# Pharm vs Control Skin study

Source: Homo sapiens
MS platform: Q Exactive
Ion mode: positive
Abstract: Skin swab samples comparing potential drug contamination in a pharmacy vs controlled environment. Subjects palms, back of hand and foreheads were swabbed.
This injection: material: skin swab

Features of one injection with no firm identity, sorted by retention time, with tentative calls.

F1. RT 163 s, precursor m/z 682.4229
- +++ (30-100%): 89.0599 [C4H9O2+], 133.0861 [C6H13O3+]
- ++ (5-30%): 87.0443 [C4H7O2+], 101.0599 [C5H9O2+], 145.0861 [C7H13O3+], 177.1124 [C8H17O4+]
- + (0-5%): 57.0341, 131.0707, 189.1125, 215.1285
Which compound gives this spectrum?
C29H64NO16+; most likely C29H60O16 as [M+NH4]+. No structure assigned.
Possible structures for C29H60O16 [M+NH4]+ (probability): OCCOCCOCCOCCOCCOCCOCCOCC(O)COCCOCCOCCOCCOCCOCCO (in silico) 0.09; COC(O)COCCOCCOCCOCCOCCOCCOCCOCCOCCOCCOCCOCCOCCO 0.05; OCCOCCOCCOCCOCCOCCOCC(O)CC(O)COCCOCCOCCOCCOCCOCCO (in silico) 0.03; other 0.83

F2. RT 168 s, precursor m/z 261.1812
- +++ (30-100%): 129.0661 [C5H9N2O2+], 142.1229 [C8H16NO+], 261.1815 [precursor]
- ++ (5-30%): 60.0450 [C2H6NO+], 62.0606 [C2H8NO+], 71.0859 [C5H11+], 74.0604 [C3H8NO+], 99.0805 [C6H11O+], 111.0554 [C5H7N2O+], 114.1278 [C7H16N+], 157.1224 [C9H17O2+]
- + (0-5%): 79.0546 [C6H7+], 95.0856 [C7H11+], 125.0964 [C8H13O+]
Which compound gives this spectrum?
C12H25N2O4+; most likely C12H24N2O4 as [M+H]+. No structure assigned.

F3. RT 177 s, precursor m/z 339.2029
- +++ (30-100%): 110.0715 [C5H8N3+], 156.0771 [C6H10N3O2+]
- ++ (5-30%): 195.0880 [C8H11N4O2+], 213.0984 [C8H13N4O3+], 339.2076
- + (0-5%): 57.0701, 95.0607, 167.0935, 178.0619, 321.1971
Which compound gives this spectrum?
C16H27N4O4+; most likely C16H26N4O4 as [M+H]+. No structure assigned.

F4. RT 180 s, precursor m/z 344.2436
- +++ (30-100%): 76.0396 [C2H6NO2+], 95.0857 [C7H11+], 181.0498 [C9H9O4+], 182.0534, 326.2324 [C18H32NO4+]
- ++ (5-30%): 81.0702 [C6H9+], 109.1017 [C8H13+], 121.1018 [C9H13+], 133.1018 [C10H13+], 192.0385, 215.1804 [C16H23+], 233.1908 [C16H25O+], 251.2010 [C16H27O2+], 308.2232 [C18H30NO3+]
Identity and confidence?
Ion formula probably C18H34NO5+.
Possible structures for C18H33NO5 [M+H]+ (probability): O=C(O)CNC(=O)CCCCCCCCC(=O)CCCCCCO (in silico) 0.13; other 0.87

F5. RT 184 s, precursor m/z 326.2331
- +++ (30-100%): 76.0397 [C2H6NO2+], 81.0702 [C6H9+], 95.0857 [C7H11+], 109.1014 [C8H13+], 233.1906 [C16H25O+], 251.2009 [C16H27O2+]
- ++ (5-30%): 67.0547 [C5H7+], 93.0701 [C7H9+], 121.1014 [C9H13+], 123.1170 [C9H15+], 135.1170 [C10H15+], 215.1800 [C16H23+], 280.2272 [C17H30NO2+], 326.2338 [precursor]
What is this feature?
A weak lead: FA 16:2;O amide of glycine, C18H31NO4, [M+H]+.

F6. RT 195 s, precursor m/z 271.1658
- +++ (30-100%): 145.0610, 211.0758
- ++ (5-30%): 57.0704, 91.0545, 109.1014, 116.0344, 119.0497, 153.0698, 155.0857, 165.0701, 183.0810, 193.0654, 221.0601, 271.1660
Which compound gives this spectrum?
Small ions: 145.0610 C5H9N2O3+, 116.0344 C4H6NO3+, 109.1014 C8H13+, 91.0545 C7H7+, 57.0704 C4H9+.

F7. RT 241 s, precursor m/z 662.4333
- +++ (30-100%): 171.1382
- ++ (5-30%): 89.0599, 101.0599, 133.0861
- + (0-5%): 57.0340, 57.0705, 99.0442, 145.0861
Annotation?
Formula candidates: C30H64NO14+ (79% of fragment height). If right, neutral C30H60O14, [M+NH4]+. Under C30H64NO14+: fragments: 171.1382 C10H19O2+, 145.0861 C7H13O3+, 133.0861 C6H13O3+, 101.0599 C5H9O2+, 89.0599 C4H9O2+.

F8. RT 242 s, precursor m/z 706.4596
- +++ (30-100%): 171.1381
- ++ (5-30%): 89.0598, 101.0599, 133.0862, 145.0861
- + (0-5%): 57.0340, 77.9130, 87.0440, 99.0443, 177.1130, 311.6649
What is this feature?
Formula candidates: C32H68NO15+ (67% of fragment height). If right, neutral C32H64O15, [M+NH4]+. Under C32H68NO15+: main product ions: 171.1381 C10H19O2+, 145.0861 C7H13O3+, 133.0862 C6H13O3+, 101.0599 C5H9O2+, 89.0598 C4H9O2+.

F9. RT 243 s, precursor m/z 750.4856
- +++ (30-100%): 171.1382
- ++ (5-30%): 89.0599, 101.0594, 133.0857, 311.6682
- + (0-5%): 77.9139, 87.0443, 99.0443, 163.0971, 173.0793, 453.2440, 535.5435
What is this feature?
Small ions: 171.1382 C10H19O2+, 133.0857 C6H13O3+, 89.0599 C4H9O2+. Commonly read as 133.0857 (polyethylene glycol unit), 89.0599 (polyethylene glycol unit), though other structures fit.

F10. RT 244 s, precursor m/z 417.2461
- +++ (30-100%): 417.2464 [precursor]
- ++ (5-30%): 167.0705 [C9H11O3+], 181.0498 [C9H9O4+], 191.0703 [C11H11O3+]
- + (0-5%): 77.9113, 77.9153, 99.0442 [C5H7O2+], 109.1012 [C8H13+], 125.0960 [C8H13O+], 173.0601 [C11H9O2+], 227.1288, 235.0957, 245.1391 [C12H21O5+], 387.1451
What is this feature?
Ion formula probably C17H33N6O6+. The call may need more than this one scan.

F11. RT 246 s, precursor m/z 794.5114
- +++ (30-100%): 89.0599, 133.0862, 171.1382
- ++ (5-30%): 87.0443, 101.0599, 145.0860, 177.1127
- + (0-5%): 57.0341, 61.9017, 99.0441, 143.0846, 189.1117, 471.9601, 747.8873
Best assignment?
Small ions: 171.1382 C10H19O2+, 145.0860 C7H13O3+, 133.0862 C6H13O3+, 101.0599 C5H9O2+, 89.0599 C4H9O2+, 87.0443 C4H7O2+. Commonly read as 133.0862 (polyethylene glycol unit), 89.0599 (polyethylene glycol unit), though other structures fit.

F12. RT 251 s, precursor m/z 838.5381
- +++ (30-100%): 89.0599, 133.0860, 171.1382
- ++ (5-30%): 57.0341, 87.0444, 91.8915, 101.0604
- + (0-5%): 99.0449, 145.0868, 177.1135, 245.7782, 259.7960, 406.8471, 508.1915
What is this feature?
Small ions: 171.1382 C10H19O2+, 133.0860 C6H13O3+, 101.0604 C5H9O2+, 89.0599 C4H9O2+, 87.0444 C4H7O2+. Commonly read as 133.0860 (polyethylene glycol unit), 89.0599 (polyethylene glycol unit), though other structures fit.

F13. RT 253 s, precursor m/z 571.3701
- +++ (30-100%): 171.1382 [C10H19O2+]
- ++ (5-30%): 89.0599 [C4H9O2+], 133.0860 [C6H13O3+]
- + (0-5%): 57.0704, 101.0600, 145.0865 [C7H13O3+]
What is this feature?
Tentatively CCCCCCCC(=O)OCCOCCOCCOCCOCC(O)COCCOCCOCCOCCO or a related isomer (C27H54O12, [M+H]+).
Possible structures for C27H54O12 [M+H]+ (probability): CCCCCCCC(=O)OCCOCCOCCOCCOCC(O)COCCOCCOCCOCCO 0.41; CCCCCCCC(=O)OCCOCCOCCOCCOCCOCCOCCOCCOCC(O)CO 0.05; other 0.54

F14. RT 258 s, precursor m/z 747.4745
- +++ (30-100%): 89.0598 [C4H9O2+], 133.0862 [C6H13O3+], 171.1382 [C10H19O2+]
- ++ (5-30%): 101.0600 [C5H9O2+], 145.0867 [C7H13O3+], 177.1125 [C8H17O4+]
- + (0-5%): 57.0343, 57.0706, 59.0498, 93.9809, 243.9725, 652.3937, 733.0306
What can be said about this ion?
Ion formula probably C35H71O16+. Another ion of the same compound would help confirm this.

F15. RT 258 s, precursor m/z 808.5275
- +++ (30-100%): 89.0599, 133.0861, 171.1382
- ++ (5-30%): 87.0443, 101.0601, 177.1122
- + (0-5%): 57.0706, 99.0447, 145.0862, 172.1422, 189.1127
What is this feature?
Small ions: 171.1382 C10H19O2+, 133.0861 C6H13O3+, 101.0601 C5H9O2+, 89.0599 C4H9O2+, 87.0443 C4H7O2+. Commonly read as 133.0861 (polyethylene glycol unit), 89.0599 (polyethylene glycol unit), though other structures fit.

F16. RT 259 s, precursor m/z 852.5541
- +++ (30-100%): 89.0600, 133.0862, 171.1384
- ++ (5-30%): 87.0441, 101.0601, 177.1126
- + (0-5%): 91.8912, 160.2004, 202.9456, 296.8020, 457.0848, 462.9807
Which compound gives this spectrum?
Small ions: 171.1384 C10H19O2+, 133.0862 C6H13O3+, 101.0601 C5H9O2+, 89.0600 C4H9O2+, 87.0441 C4H7O2+. Commonly read as 133.0862 (polyethylene glycol unit), 89.0600 (polyethylene glycol unit), though other structures fit.

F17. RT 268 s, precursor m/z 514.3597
- +++ (30-100%): 171.1382 [C10H19O2+]
- ++ (5-30%): 89.0599 [C4H9O2+], 125.0969 [C8H13O+], 185.1540 [C11H21O2+], 199.1699 [C12H23O2+]
- + (0-5%): 99.0445, 123.0814, 133.0858 [C6H13O3+], 145.1028, 165.0914 [C10H13O2+], 199.7800, 213.9474
What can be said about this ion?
[M+NH4]+ of C24H48O10; best candidate, uncertain: CCCCCCCC(=O)OCCOCCOCCOCCOCCOCCOCCOCCO.
Possible structures for C24H48O10 [M+NH4]+ (probability): CCCCCCCC(=O)OCCOCCOCCOCCOCCOCCOCCOCCO 0.66; other 0.34

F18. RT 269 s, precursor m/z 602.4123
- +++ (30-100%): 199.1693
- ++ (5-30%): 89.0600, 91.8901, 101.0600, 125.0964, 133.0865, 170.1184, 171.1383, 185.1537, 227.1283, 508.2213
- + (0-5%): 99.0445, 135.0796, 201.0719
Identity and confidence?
Small ions: 171.1383 C10H19O2+, 133.0865 C6H13O3+, 125.0964 C8H13O+, 101.0600 C5H9O2+, 89.0600 C4H9O2+. Commonly read as 89.0600 (polyethylene glycol unit), though other structures fit. Formula candidates: C28H60NO12+ (73% of fragment height).

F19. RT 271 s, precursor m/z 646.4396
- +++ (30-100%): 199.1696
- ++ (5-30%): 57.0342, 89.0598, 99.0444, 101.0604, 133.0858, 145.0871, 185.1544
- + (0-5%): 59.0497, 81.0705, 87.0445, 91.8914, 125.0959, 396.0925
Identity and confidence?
Small ions: 133.0858 C6H13O3+, 99.0444 C5H7O2+, 89.0598 C4H9O2+. Commonly read as 89.0598 (polyethylene glycol unit), though other structures fit.

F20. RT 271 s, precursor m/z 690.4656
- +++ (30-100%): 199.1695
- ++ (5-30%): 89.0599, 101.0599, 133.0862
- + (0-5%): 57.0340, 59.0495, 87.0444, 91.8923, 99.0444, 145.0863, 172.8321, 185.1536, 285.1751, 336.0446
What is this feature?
Small ions: 133.0862 C6H13O3+, 101.0599 C5H9O2+, 89.0599 C4H9O2+. Commonly read as 89.0599 (polyethylene glycol unit), though other structures fit. Formula candidates: C32H68NO14+ (79% of fragment height).

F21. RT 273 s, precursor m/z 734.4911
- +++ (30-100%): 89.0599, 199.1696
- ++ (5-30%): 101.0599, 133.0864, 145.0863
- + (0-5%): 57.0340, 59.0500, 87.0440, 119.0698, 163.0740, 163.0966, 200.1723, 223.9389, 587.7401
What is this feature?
Formula candidates: C34H72NO15+ (70% of fragment height). If right, neutral C34H68O15, [M+NH4]+. Under C34H72NO15+: fragments: 199.1696 C12H23O2+, 163.0966 C7H15O4+, 145.0863 C7H13O3+, 133.0864 C6H13O3+, 101.0599 C5H9O2+, 89.0599 C4H9O2+.

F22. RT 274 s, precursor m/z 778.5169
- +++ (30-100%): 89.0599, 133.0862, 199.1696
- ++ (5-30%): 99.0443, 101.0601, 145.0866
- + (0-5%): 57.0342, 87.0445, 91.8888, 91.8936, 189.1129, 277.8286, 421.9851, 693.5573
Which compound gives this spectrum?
Small ions: 145.0866 C7H13O3+, 133.0862 C6H13O3+, 101.0601 C5H9O2+, 99.0443 C5H7O2+, 89.0599 C4H9O2+. Commonly read as 133.0862 (polyethylene glycol unit), 89.0599 (polyethylene glycol unit), though other structures fit.

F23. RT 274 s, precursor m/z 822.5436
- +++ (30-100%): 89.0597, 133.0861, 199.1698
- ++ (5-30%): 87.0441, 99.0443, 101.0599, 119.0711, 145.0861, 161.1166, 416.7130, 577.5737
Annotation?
Small ions: 145.0861 C7H13O3+, 133.0861 C6H13O3+, 101.0599 C5H9O2+, 99.0443 C5H7O2+, 89.0597 C4H9O2+, 87.0441 C4H7O2+. Commonly read as 133.0861 (polyethylene glycol unit), 89.0597 (polyethylene glycol unit), though other structures fit.

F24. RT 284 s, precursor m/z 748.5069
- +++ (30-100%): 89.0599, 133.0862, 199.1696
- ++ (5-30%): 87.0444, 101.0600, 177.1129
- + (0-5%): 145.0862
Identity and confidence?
Small ions: 133.0862 C6H13O3+, 101.0600 C5H9O2+, 89.0599 C4H9O2+, 87.0444 C4H7O2+. Commonly read as 133.0862 (polyethylene glycol unit), 89.0599 (polyethylene glycol unit), though other structures fit. Formula candidates: C35H74NO15+ (93% of fragment height).

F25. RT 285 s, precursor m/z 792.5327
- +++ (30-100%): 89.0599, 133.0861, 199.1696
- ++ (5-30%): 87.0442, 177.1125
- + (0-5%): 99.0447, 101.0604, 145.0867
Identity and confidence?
Small ions: 133.0861 C6H13O3+, 89.0599 C4H9O2+, 87.0442 C4H7O2+. Commonly read as 133.0861 (polyethylene glycol unit), 89.0599 (polyethylene glycol unit), though other structures fit.

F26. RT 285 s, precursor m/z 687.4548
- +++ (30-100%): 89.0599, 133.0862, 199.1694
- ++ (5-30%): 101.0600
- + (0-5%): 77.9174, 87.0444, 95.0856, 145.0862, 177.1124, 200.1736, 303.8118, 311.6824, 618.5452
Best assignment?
Small ions: 133.0862 C6H13O3+, 101.0600 C5H9O2+, 89.0599 C4H9O2+. Commonly read as 133.0862 (polyethylene glycol unit), 89.0599 (polyethylene glycol unit), though other structures fit.

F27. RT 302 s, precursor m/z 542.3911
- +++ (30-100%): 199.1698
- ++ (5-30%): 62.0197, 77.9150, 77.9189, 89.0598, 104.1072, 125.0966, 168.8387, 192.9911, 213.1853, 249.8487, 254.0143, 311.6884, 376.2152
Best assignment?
Small ions: 125.0966 C8H13O+, 104.1072 C5H14NO+, 89.0598 C4H9O2+. Commonly read as 104.1072 (choline), though other structures fit. Formula candidates: C26H56NO10+ (55% of fragment height).

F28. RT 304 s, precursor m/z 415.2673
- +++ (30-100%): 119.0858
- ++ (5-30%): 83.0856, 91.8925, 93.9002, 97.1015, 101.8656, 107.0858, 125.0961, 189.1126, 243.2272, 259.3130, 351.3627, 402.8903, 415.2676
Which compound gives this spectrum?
Small ions: 125.0961 C8H13O+, 119.0858 C9H11+, 107.0858 C8H11+, 97.1015 C7H13+, 83.0856 C6H11+.

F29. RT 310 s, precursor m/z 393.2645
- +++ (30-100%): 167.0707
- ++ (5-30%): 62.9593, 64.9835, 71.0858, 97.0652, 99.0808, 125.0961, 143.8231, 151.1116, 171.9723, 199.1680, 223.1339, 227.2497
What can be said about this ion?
Formula candidates: C23H37O5+ (64% of fragment height). Under C23H37O5+: assigned ions: 223.1339 C13H19O3+, 167.0707 C9H11O3+, 151.1116 C10H15O+, 125.0961 C8H13O+, 99.0808 C6H11O+, 97.0652 C6H9O+, 71.0858 C5H11+.
